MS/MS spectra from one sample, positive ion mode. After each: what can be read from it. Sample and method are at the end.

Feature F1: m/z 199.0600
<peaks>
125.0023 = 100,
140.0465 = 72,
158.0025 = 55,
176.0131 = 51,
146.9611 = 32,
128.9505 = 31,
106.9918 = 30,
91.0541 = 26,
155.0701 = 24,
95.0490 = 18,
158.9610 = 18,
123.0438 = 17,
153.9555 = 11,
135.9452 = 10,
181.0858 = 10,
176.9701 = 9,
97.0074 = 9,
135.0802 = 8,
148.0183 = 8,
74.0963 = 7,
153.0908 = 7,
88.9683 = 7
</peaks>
Likely formula C9H10O5 ([M+H]+, ion C9H11O5+). Elutes at 175 s.

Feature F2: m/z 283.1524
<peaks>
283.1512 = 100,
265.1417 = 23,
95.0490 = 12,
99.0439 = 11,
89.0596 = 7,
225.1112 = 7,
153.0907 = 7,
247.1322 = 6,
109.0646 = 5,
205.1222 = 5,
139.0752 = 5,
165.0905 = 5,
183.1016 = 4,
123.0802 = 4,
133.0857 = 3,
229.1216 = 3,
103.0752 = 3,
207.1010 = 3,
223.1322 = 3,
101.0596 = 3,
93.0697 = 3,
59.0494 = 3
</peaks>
Neutral losses: H2O to 265.1417, 2 H2O to 247.1322, 3 H2O to 229.1216, C2H4O2 to 223.1322. Small ions: 139.0752 C8H11O2+, 133.0857 C6H13O3+, 123.0802 C8H11O+, 109.0646 C7H9O+, 103.0752 C5H11O2+, 101.0596 C5H9O2+, 99.0439 C5H7O2+, 95.0490 C6H7O+, 93.0697 C7H9+, 89.0596 C4H9O2+, 59.0494 C3H7O+. Possible markers: 89.0596 (polyethylene glycol unit). Elutes at 177 s.

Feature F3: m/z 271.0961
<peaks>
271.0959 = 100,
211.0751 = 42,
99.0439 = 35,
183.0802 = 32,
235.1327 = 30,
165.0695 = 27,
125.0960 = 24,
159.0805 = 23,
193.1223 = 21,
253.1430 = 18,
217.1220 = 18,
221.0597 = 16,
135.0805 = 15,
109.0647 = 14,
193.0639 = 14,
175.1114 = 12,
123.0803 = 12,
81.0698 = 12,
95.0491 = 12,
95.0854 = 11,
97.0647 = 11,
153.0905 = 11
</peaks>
Ion formula C16H15O4+; adduct and structure open. A better scan would help confirm this. Confidence 0.98. Elutes at 179 s.
Annotated peaks: 81.0698 C6H9+ | 95.0491 C6H7O+ | 97.0647 C6H9O+ | 99.0439 C5H7O2+ | 109.0647 C7H9O+ | 123.0803 C8H11O+ | 135.0805 C9H11O+ | 159.0805 C11H11O+ | 165.0695 C13H9+ | 183.0802 C13H11O+ (C3H4O3 lost) | 193.0639 C14H9O+ (C2H6O3 lost) | 211.0751 C14H11O2+ (C2H4O2 lost) | 221.0597 C15H9O2+ (CH6O2 lost) | 271.0959 precursor

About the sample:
Source given for the study: built environment
Mass spectrometer: Q Exactive
Extract: 50% ethanol
Material: wood surface swab
Surface location: couch_Rarmrest
Setting: office building
Method: C18 positive ESI Q Exactive Plus
Data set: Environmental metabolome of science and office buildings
Tags: built environment
MassIVE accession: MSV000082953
